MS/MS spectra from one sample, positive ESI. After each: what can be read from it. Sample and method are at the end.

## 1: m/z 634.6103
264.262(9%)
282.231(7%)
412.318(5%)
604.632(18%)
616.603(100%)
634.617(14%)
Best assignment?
Likely the lipid Cer 41:2;O2 (C41H79NO3, [M+H]+). Elutes at 3686 s.

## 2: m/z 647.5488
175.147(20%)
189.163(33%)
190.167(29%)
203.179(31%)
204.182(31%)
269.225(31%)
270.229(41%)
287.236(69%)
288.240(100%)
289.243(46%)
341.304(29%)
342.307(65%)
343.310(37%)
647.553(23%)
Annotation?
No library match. No formula scored well. Elutes at 3686 s.

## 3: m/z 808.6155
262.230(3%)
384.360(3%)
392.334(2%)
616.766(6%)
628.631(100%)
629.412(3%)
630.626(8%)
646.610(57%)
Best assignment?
Best ion formula, uncertain: C47H87NO7P+. This scan alone may not settle the call. Elutes at 3687 s.

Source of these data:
Species: Mus musculus
Acquired on: LTQ Orbitrap Velos
Study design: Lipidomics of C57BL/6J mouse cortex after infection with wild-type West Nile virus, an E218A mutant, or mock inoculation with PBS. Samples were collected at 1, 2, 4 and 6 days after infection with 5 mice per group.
Run details: strain: C57BL/6J; treatment: mock (PBS); time: 6 days; material: brain cortex; extract: MPLEx chloroform/methanol, lipid phase; method: LC-MS/MS lipidomics, positive mode, C18 150 mm
Study: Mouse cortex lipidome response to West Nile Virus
Keywords: omics, lipidomics, WNV
